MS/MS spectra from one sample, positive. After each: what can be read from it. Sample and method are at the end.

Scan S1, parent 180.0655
High (above 50% of base peak):
180.065 [C9H10NO3+ precursor]; 162.055 [C9H8NO2+ (loss of H2O)]
Mid (10-50%):
134.096; 134.060 [C8H8NO+ (loss of CH2O2)]; 136.076 [C8H10NO+ (loss of CO2)]; 153.041; 106.066 [C7H8N+ (loss of C2H2O3)]
Low (below 10%):
162.091; 162.077; 118.065 [C8H8N+ (loss of CH2O3)]; 79.055 [C6H7+]; 91.055 [C7H7+ (loss of C2H3NO3)]; 121.065 [C8H9O+ (loss of CHNO2)]; 152.107; 162.127; 144.045 [C9H6NO+ (loss of 2 H2O)]; 152.071; 107.049; 117.034
Interpretation: Ion C9H10NO3+, likely [M+H]+ of C9H9NO3; structure open. tR 4.2 min.

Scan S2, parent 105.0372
High (above 50% of base peak):
105.037 [C4H9OS+ precursor]; 88.035
Mid (10-50%):
90.014; 73.011 [C3H5S+ (loss of CH4O)]
Interpretation: Ion C4H9OS+, likely [M+H]+ of C4H8OS; structure open. tR 4.3 min.

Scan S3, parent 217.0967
High (above 50% of base peak):
217.097 [C12H13N2O2+ precursor]
Mid (10-50%):
123.055 [C6H7N2O+ (loss of C6H6O)]; 114.055 [C5H8NO2+]; 199.086 [C12H11N2O+ (loss of H2O)]; 157.041
Low (below 10%):
86.061 [C4H8NO+]; 104.071; 72.045 [C3H6NO+]; 72.081; 107.050 [C7H7O+]; 100.076; 81.045 [C4H5N2+]; 149.012; 158.081; 87.044 [C4H7O2+]; 155.974; 140.070 [C7H10NO2+ (loss of C5H3N)]; 70.066 [C4H8N+]; 130.050; 95.049 [C6H7O+]; 146.961; 147.055 [C8H7N2O+ (loss of C4H6O)]; 82.029 [C4H4NO+]; 84.045; 173.985; 175.109; 175.086; 133.101
Interpretation: Ion C12H13N2O2+, likely [M+H]+ of C12H12N2O2; structure open. tR 4.3 min.

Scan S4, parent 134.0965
High (above 50% of base peak):
134.097 [C9H12N+ precursor]
Mid (10-50%):
119.073 [C8H9N+•]; 115.964
Low (below 10%):
74.938; 105.070 [C8H9+ (loss of CH3N)]; 106.066 [C7H8N+ (loss of C2H4)]; 92.949; 74.024; 88.040; 93.070 [C7H9+ (loss of C2H3N)]; 110.959; 79.055 [C6H7+ (piece *c1ccccc1)]; 72.938; 91.055 [C7H7+ benzyl/tropylium]; 90.948; 118.065 [C8H8N+ (loss of CH4)]; 92.071; 116.071; 125.961; 117.070 [C9H9+ (loss of NH3)]; 74.061; 105.034
Interpretation: Likely Halostachine, CNCC(O)c1ccccc1 (C9H13NO, [M+H-H2O]+). tR 4.4 min.
Candidates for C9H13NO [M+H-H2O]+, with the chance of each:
  80% Halostachine, CNCC(O)c1ccccc1
  20% other

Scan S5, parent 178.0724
High (above 50% of base peak):
178.072 [C7H8N5O+ precursor]
Mid (10-50%):
150.091; 136.062 [C5H6N5+ (loss of C2H2O)]; 133.051 [C6H5N4+ (loss of CH3NO)]
Low (below 10%):
122.060; 109.052; 119.049; 172.953; 151.061 [C6H7N4O+ (loss of HCN)]; 91.055; 132.081; 163.086; 160.062 [C7H6N5+ (loss of H2O)]; 160.076; 137.046 [C5H5N4O+ (loss of C2H3N)]; 161.082; 106.040 [C5H4N3+ (loss of C2H4N2O)]; 135.066 [C6H7N4+ (loss of HNCO)]; 163.063; 119.036; 90.948; 150.055; 94.040; 81.034; 108.081; 150.015; 160.097; 149.012
Interpretation: Ion formula probably C7H8N5O+. tR 4.4 min.

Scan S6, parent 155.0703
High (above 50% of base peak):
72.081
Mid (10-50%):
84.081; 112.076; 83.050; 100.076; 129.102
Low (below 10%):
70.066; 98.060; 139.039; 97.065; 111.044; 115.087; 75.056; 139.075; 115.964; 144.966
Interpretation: By mass alone: 139.039 C7H7O3+, 98.060 C5H8NO+, 83.050 C5H7O+. tR 4.4 min.

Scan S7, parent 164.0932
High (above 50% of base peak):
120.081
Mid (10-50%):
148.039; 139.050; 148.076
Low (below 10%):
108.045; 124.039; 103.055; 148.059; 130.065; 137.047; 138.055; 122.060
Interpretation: By mass alone: 120.081 C8H10N+, 108.045 C6H6NO+, 103.055 C8H7+. Often a marker: 120.081 (phenylalanine immonium); isomers are possible. tR 4.5 min.

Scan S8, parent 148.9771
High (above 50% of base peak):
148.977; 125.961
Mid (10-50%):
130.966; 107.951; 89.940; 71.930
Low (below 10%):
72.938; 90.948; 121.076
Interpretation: Likely inorganic or metal-containing ion. tR 4.5 min.

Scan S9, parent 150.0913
High (above 50% of base peak):
150.092 [C9H12NO+ precursor]; 109.053 [C6H7NO+•]
Mid (10-50%):
122.060 [C7H8NO+ (loss of C2H4)]; 122.019; 94.066 [C6H8N+ (loss of C3H4O)]; 125.961; 140.070; 126.961
Low (below 10%):
131.967; 99.004; 107.951; 105.070 [C8H9+ (loss of CH3NO)]; 108.951; 90.948; 71.930; 72.938; 105.964; 108.045 [C6H6NO+ (loss of C3H6)]; 91.055 [C7H7+ (loss of C2H5NO)]; 106.065 [C7H8N+ (loss of C2H4O)]; 72.930; 108.959; 133.032; 89.941; 132.044; 79.055 [C6H7+ (loss of C3H5NO)]; 132.080 [C9H10N+ (loss of H2O)]; 133.065 [C9H9O+ (loss of NH3)]
Interpretation: Ion C9H12NO+, likely [M+H]+ of C9H11NO; structure open. tR 4.5 min.

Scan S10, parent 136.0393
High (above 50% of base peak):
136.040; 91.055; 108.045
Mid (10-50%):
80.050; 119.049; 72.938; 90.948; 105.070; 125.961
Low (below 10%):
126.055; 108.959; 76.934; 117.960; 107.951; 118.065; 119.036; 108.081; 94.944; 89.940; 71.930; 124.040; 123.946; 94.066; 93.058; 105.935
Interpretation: Ion formula C7H6NO2+; adduct and structure open. tR 4.6 min.

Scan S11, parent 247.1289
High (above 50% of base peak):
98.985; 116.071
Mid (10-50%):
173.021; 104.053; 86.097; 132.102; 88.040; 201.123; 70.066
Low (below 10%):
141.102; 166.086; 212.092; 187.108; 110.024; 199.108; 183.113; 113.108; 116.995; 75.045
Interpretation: [M+H]+ of C10H18N2O5; a weak lead is aspartylleucine, CC(C)CC(NC(=O)C(N)CC(=O)O)C(=O)O or something close to it. Some main peaks are unassigned, so the spectrum may be mixed. tR 4.6 min.

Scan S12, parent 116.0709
High (above 50% of base peak):
70.066 [C4H8N+ (loss of CH2O2)]
Mid (10-50%):
116.071 [C5H10NO2+ precursor]; 93.037
Low (below 10%):
74.938; 92.949
Interpretation: Likely Proline, O=C(O)C1CCCN1 or a close isomer (C5H9NO2, [M+H]+). Class: Carboxylic acids and derivatives. tR 4.6 min.
Candidates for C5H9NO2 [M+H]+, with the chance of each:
  48% Proline, O=C(O)C1CCCN1
  52% other

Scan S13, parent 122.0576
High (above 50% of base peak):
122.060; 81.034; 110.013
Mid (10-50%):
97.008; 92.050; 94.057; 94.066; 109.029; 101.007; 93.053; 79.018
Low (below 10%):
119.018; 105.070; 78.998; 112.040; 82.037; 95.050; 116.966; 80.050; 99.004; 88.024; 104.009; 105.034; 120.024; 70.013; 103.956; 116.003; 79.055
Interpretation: By mass alone: 80.050 C5H6N+. tR 4.6 min.

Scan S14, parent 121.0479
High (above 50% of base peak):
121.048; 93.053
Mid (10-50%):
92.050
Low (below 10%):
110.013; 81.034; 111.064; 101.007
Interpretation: Losses from the precursor: CO to 93.053. tR 4.7 min.

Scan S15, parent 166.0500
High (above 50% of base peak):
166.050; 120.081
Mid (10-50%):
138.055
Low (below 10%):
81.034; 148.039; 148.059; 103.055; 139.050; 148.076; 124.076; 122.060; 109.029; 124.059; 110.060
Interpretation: Ion formula probably C8H8NO3+. Another ion of the same compound would help confirm this. tR 4.7 min.

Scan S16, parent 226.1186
High (above 50% of base peak):
209.093 [C10H13N2O3+ (loss of NH3)]; 70.066 [C4H8N+]
Mid (10-50%):
181.097 [C9H13N2O2+ (loss of CH3NO)]; 135.945; 153.956; 208.112; 84.045 [C4H6NO+]; 164.057; 166.087 [C9H12NO2+ (loss of CH4N2O)]; 90.948; 226.120 [C10H16N3O3+ precursor]; 176.071; 118.968; 148.076 [C9H10NO+ (loss of CH6N2O2)]; 126.053; 81.034 [C5H5O+]; 150.055 [C8H8NO2+ (loss of C2H8N2O)]
Low (below 10%):
194.082; 144.960; 181.134; 136.954; 72.938; 196.954; 123.056 [C6H7N2O+]; 136.076 [C8H10NO+ (loss of C2H6N2O2)]; 162.092; 202.940; 152.057
Interpretation: Ion C10H16N3O3+, likely [M+H]+ of C10H15N3O3; structure open. Class: Carboxylic acids and derivatives. tR 4.7 min.

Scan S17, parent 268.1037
High (above 50% of base peak):
136.062 [C5H6N5+]
Mid (10-50%):
152.057 [C5H6N5O+]; 268.106 [C10H14N5O4+ precursor]
Interpretation: [M+H]+ of C10H13N5O4; best candidate, uncertain: Adenosine, Nc1ncnc2c1ncn2C1OC(CO)C(O)C1O. Class: Purine nucleosides. tR 4.7 min.
Candidates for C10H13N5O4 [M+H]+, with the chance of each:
  68% Adenosine, Nc1ncnc2c1ncn2C1OC(CO)C(O)C1O
  32% other

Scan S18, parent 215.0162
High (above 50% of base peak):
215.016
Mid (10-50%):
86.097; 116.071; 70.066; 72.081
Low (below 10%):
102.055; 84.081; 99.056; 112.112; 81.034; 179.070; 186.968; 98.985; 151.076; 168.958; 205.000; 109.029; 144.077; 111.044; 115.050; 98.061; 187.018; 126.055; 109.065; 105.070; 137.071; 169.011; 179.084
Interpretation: No confident match or formula. tR 4.8 min.

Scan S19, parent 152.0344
High (above 50% of base peak):
124.040 [C6H6NO2+ (loss of CO)]
Mid (10-50%):
152.035 [C7H6NO3+ precursor]; 96.045 [C5H6NO+ (loss of C2O2)]; 124.076
Low (below 10%):
81.070; 79.055; 134.060; 108.045 [C6H6NO+ (loss of CO2)]; 96.081; 80.050 [C5H6N+ (loss of C2O3)]; 110.035; 106.066; 128.045; 110.060
Interpretation: Ion formula probably C7H6NO3+. tR 4.8 min.

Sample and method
Source: Streptomyces sp. 11-1-2
Acquired on: Q Exactive
Study design: Streptomyces sp. 11-1-2, a potato scab pathogen, was cultured on two nutrient-rich agar media to profile its specialized metabolites, including the phytotoxins nigericin and geldanamycin. Extracts from strain cultures were compared with medium-only controls.
Time: 14 days
Material: agar culture ethyl acetate extract
Strain: 11-1-2
Medium: modified maltose-yeast extract-malt extract agar
Genotype: wild type
Title: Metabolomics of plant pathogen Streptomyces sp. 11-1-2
